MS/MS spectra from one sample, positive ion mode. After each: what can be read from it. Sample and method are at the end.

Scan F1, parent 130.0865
strong (>30%): 84.0814 [C5H10N+ (CH2O2 lost)] 130.0865 [precursor]
medium (5-30%): 84.0451 [C4H6NO+ (C2H6O lost)]
Interpretation: Tentatively Pipecolic acid, O=C(O)C1CCCCN1 (C6H11NO2, [M+H]+). tR 0.2 min.
Candidates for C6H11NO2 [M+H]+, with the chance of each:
Pipecolic acid, O=C(O)C1CCCCN1 (70%)
something else (30%)

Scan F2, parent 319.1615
strong (>30%): 301.1518 [C12H21N4O5+ (H2O lost)] 319.1615 [precursor]
medium (5-30%): 60.0566 70.0660 [C4H8N+] 74.0607 [C3H8NO+] 84.0449 [C4H6NO+] 84.0815 [C5H10N+] 110.0715 [C5H8N3+] 116.0708 [C5H10NO2+] 129.1023 [C6H13N2O+ (C6H10N2O5 lost)] 130.0864 [C6H12NO2+ (C6H11N3O4 lost)] 144.0654 [C6H10NO3+ (C6H13N3O3 lost)] 156.0770 [C6H10N3O2+ (C6H13NO4 lost)] 158.0926 [C6H12N3O2+ (C6H11NO4 lost)] 175.1194 [C6H15N4O2+ (C6H8O4 lost)] 186.0885 [C7H12N3O3+ (C5H11NO3 lost)] 204.0982 [C7H14N3O4+ (C5H9NO2 lost)] 302.1357 [C12H20N3O6+ (NH3 lost)]
weak (<5%): 112.0759 114.0666 [C4H8N3O+] 253.1183 283.1348
Interpretation: C12H23N4O6+; most likely C12H22N4O6 as [M+H]+. No structure assigned. tR 0.3 min.

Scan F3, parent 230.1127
strong (>30%): 184.1082 [C8H14N3O2+ (CH2O2 lost)] 230.1160 [precursor]
medium (5-30%): 70.0660 [C4H8N+ (C5H8N2O4 lost)] 86.0608 [C4H8NO+ (C5H8N2O3 lost)] 114.0669 [C4H8N3O+ (C5H8O3 lost)] 149.0711 [C8H9N2O+ (CH7NO3 lost)] 166.0977 [C8H12N3O+ (CH2O2 + H2O lost)]
weak (<5%): 71.0498 72.0815 [C4H10N+ (C5H6N2O4 lost)] 84.0816 [C5H10N+ (C4H6N2O4 lost)] 86.0971 100.0761 [C5H10NO+ (C4H6N2O3 lost)]
Interpretation: C9H16N3O4+; most likely C9H15N3O4 as [M+H]+. No structure assigned. Likely class: Carboxylic acids and derivatives. tR 0.3 min.

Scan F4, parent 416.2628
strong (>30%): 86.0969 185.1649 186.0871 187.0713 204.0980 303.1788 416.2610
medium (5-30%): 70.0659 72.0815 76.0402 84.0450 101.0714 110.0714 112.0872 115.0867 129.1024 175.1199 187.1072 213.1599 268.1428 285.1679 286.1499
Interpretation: Low-mass fragments fit 129.1024 C6H13N2O+, 115.0867 C5H11N2O+, 112.0872 C5H10N3+, 110.0714 C5H8N3+, 101.0714 C4H9N2O+, 86.0969 C5H12N+, 84.0450 C4H6NO+, 72.0815 C4H10N+, 70.0659 C4H8N+. tR 0.4 min.

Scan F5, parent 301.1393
strong (>30%): 301.1397 [precursor]
medium (5-30%): 213.0873 [C9H13N2O4+ (C4H8O2 lost)] 242.1263 [C11H18N2O4+•] 286.1157 [C12H18N2O6+•]
weak (<5%): 72.0816 [C4H10N+] 84.0816 [C5H10N+] 190.1706 257.0769 [C10H13N2O6+ (C3H8 lost)]
Interpretation: C13H21N2O6+; most likely C13H20N2O6 as [M+H]+. No structure assigned. Likely class: Carboxylic acids and derivatives. tR 0.4 min.

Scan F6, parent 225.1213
strong (>30%): 225.1208 [precursor]
medium (5-30%): 84.0814 [C5H10N+ (C4H8NNaO3 lost)] 86.0973 [C5H12N+ (C4H6NNaO3 lost)] 112.0370 [C3H7NNaO2+ (C6H11NO lost)] 123.0810 [C8H11O+ (CH7N2NaO2 lost)] 207.1132 213.1865
weak (<5%): 62.0651
Interpretation: Tentative composition C9H18N2NaO3+. tR 0.6 min.
Candidates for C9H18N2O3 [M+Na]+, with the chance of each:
Leu-ala, CC(C)CC(N)C(=O)NC(C)C(=O)O (30%)
H-ile-ala-oh, CCC(C)C(N)C(=O)NC(C)C(=O)O (5%)
something else (65%)

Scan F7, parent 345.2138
strong (>30%): 72.0815 [C4H10N+] 118.0867 [C5H12NO2+] 182.1290 [C9H16N3O+ (C6H13NO4 lost)] 183.1130 [C9H15N2O2+ (C6H14N2O3 lost)] 200.1399 [C9H18N3O2+ (C6H11NO3 lost)] 210.1244 [C10H16N3O2+ (C5H13NO3 lost)] 327.2036 [C15H27N4O4+ (H2O lost)]
medium (5-30%): 70.0659 [C4H8N+] 82.0751 83.0613 [C4H7N2+] 84.0451 [C4H6NO+] 84.0813 [C5H10N+] 86.0970 [C5H12N+] 96.0868 129.1027 [C6H13N2O+] 155.1178 [C8H15N2O+ (C7H14N2O4 lost)] 211.1083 [C10H15N2O3+ (C5H14N2O2 lost)] 228.1348 [C10H18N3O3+ (C5H11NO2 lost)]
Interpretation: Tentatively Gln-Val-Val, CC(C)C(NC(=O)C(NC(=O)C(N)CCC(N)=O)C(C)C)C(=O)O or a related isomer (C15H28N4O5, [M+H]+). tR 0.6 min.
Candidates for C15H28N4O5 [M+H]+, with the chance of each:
Gln-Val-Val, CC(C)C(NC(=O)C(NC(=O)C(N)CCC(N)=O)C(C)C)C(=O)O (39%)
something else (61%)

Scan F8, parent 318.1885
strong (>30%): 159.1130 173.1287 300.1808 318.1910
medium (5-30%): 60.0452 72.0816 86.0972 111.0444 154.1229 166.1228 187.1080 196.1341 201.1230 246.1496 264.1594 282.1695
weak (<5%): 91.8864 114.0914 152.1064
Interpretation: Low-mass fragments fit 173.1287 C8H17N2O2+, 166.1228 C10H16NO+, 159.1130 C7H15N2O2+, 154.1229 C9H16NO+, 111.0444 C6H7O2+, 86.0972 C5H12N+. tR 2.0 min.

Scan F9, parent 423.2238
strong (>30%): 86.0971 [C5H12N+] 132.1021 [C6H14NO2+] 136.0759 [C8H10NO+] 246.1241 [C13H16N3O2+ (C7H15NO4 lost)] 247.1074 [C13H15N2O3+ (C7H16N2O3 lost)]
medium (5-30%): 70.0661 [C4H8N+] 83.0611 [C4H7N2+] 84.0451 [C4H6NO+] 101.0713 [C4H9N2O+] 108.1230 120.0812 [C8H10N+] 138.1792 202.0862 [C12H12NO2+] 210.8669 219.1122 264.1352 [C13H18N3O3+ (C7H13NO3 lost)] 274.1194 [C14H16N3O3+ (C6H15NO3 lost)] 405.2137 [C20H29N4O5+ (H2O lost)]
Interpretation: Tentatively Gln-Tyr-Ile, CCC(C)C(NC(=O)C(Cc1ccc(O)cc1)NC(=O)C(N)CCC(N)=O)C(=O)O or a related isomer (C20H30N4O6, [M+H]+). tR 2.3 min.
Candidates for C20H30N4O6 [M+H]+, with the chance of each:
Gln-Tyr-Leu, CC(C)CC(NC(=O)C(Cc1ccc(O)cc1)NC(=O)C(N)CCC(N)=O)C(=O)O (17%)
Gln-Tyr-Ile, CCC(C)C(NC(=O)C(Cc1ccc(O)cc1)NC(=O)C(N)CCC(N)=O)C(=O)O (14%)
something else (69%)

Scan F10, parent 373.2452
strong (>30%): 86.0971 [C5H12N+] 132.1022 [C6H14NO2+] 196.1447 [C10H18N3O+ (C7H15NO4 lost)] 197.1286 [C10H17N2O2+ (C7H16N2O3 lost)]
medium (5-30%): 70.0661 [C4H8N+] 72.0817 [C4H10N+] 83.0611 [C4H7N2+] 84.0452 [C4H6NO+] 101.0717 [C4H9N2O+] 129.0658 [C5H9N2O2+] 129.1033 [C6H13N2O+] 141.0655 [C6H9N2O2+] 214.1553 [C10H20N3O2+ (C7H13NO3 lost)] 224.1394 [C11H18N3O2+ (C6H15NO3 lost)] 225.1239 [C11H17N2O3+ (C6H16N2O2 lost)] 242.1494 355.2335 [C17H31N4O4+ (H2O lost)]
weak (<5%): 244.9740 310.1472
Interpretation: Tentatively Gln-Leu-Ile, CCC(C)C(NC(=O)C(CC(C)C)NC(=O)C(N)CCC(N)=O)C(=O)O or a related isomer (C17H32N4O5, [M+H]+). tR 2.5 min.
Candidates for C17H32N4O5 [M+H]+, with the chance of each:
Gln-Ile-Leu, CCC(C)C(NC(=O)C(N)CCC(N)=O)C(=O)NC(CC(C)C)C(=O)O (13%)
Gln-Leu-Leu, CC(C)CC(NC(=O)C(CC(C)C)NC(=O)C(N)CCC(N)=O)C(=O)O (12%)
Gln-Leu-Ile, CCC(C)C(NC(=O)C(CC(C)C)NC(=O)C(N)CCC(N)=O)C(=O)O (8%)
Gln-Ile-Ile, CCC(C)C(NC(=O)C(NC(=O)C(N)CCC(N)=O)C(C)CC)C(=O)O (6%)
something else (61%)

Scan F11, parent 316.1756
strong (>30%): 86.0971 [C5H12N+] 154.1228 [C9H16NO+ (C6H10O5 lost)] 157.1337 166.1228 [C10H16NO+ (C5H10O5 lost)] 196.1336 [C11H18NO2+ (C4H8O4 lost)] 220.1338 [C13H18NO2+ (C2H8O4 lost)]
medium (5-30%): 120.0809 [C8H10N+ (C7H16O6 lost)] 185.1286 250.1441 [C14H20NO3+ (CH6O3 lost)] 262.1437 [C15H20NO3+ (3 H2O lost)] 280.1537 316.1755 [precursor]
weak (<5%): 82.0376 91.0737 91.8895 160.0867 171.1538 278.0963 298.1653 [C15H24NO5+ (H2O lost)]
Interpretation: C15H26NO6+; most likely C15H25NO6 as [M+H]+. No structure assigned. tR 2.6 min.

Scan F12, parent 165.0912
strong (>30%): 119.0859 [C9H11+ (CH2O2 lost)]
medium (5-30%): 91.0548 [C7H7+ (C3H6O2 lost)] 123.0808 [C8H11O+ (C2H2O lost)] 137.0964 [C9H13O+ (CO lost)] 147.0806 [C10H11O+ (H2O lost)] 165.0912 [precursor]
weak (<5%): 67.0552 93.0709 [C7H9+ (C3H4O2 lost)] 109.1020
Interpretation: C10H13O2+; most likely C10H12O2 as [M+H]+. No structure assigned. tR 2.7 min.

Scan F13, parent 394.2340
strong (>30%): 136.0758 [C8H10NO+] 235.1442 [C13H19N2O2+ (C7H13NO3 lost)]
medium (5-30%): 72.0815 [C4H10N+] 86.0971 [C5H12N+] 263.1393 [C14H19N2O3+ (C6H13NO2 lost)]
weak (<5%): 132.1016 [C6H14NO2+] 231.1708 [C11H23N2O3+ (C9H9NO2 lost)] 235.1679 249.1597 [C14H21N2O2+ (C6H11NO3 lost)]
Interpretation: Tentatively Tyr-Leu-Val, CC(C)CC(NC(=O)C(N)Cc1ccc(O)cc1)C(=O)NC(C(=O)O)C(C)C or a related isomer (C20H31N3O5, [M+H]+). Likely class: Carboxylic acids and derivatives. tR 2.7 min.
Candidates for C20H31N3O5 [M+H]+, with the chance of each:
Tyr-Leu-Val, CC(C)CC(NC(=O)C(N)Cc1ccc(O)cc1)C(=O)NC(C(=O)O)C(C)C (35%)
Tyr-Ile-Val, CCC(C)C(NC(=O)C(N)Cc1ccc(O)cc1)C(=O)NC(C(=O)O)C(C)C (5%)
Tyr-Val-Leu, CC(C)CC(NC(=O)C(NC(=O)C(N)Cc1ccc(O)cc1)C(C)C)C(=O)O (4%)
something else (56%)

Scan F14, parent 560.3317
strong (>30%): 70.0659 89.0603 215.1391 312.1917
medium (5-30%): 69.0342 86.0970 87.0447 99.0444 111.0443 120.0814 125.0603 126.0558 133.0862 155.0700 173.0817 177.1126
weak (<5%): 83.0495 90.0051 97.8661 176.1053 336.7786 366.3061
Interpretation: Low-mass fragments fit 133.0862 C6H13O3+, 126.0558 C6H8NO2+, 125.0603 C7H9O2+, 120.0814 C8H10N+, 111.0443 C6H7O2+, 99.0444 C5H7O2+, 89.0603 C4H9O2+, 87.0447 C4H7O2+, 86.0970 C5H12N+, 70.0659 C4H8N+, 69.0342 C4H5O+. tR 2.8 min.

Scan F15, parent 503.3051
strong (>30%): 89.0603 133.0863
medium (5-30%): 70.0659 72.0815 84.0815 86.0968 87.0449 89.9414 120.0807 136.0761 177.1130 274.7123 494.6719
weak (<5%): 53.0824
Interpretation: Low-mass fragments fit 136.0761 C8H10NO+, 133.0863 C6H13O3+, 120.0807 C8H10N+, 89.0603 C4H9O2+, 86.0968 C5H12N+, 84.0815 C5H10N+, 72.0815 C4H10N+. tR 2.9 min.

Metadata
Organism or sample type: Homo sapiens
Instrument: Q Exactive
Preparation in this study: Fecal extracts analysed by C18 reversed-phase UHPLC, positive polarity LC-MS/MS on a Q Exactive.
Run details: material: feces; method: C18 RP-UHPLC, positive LC-MS/MS, Q Exactive; time: day 10
Data set: SEED - Hyperbaric Follow-Up Nov 2020
Repository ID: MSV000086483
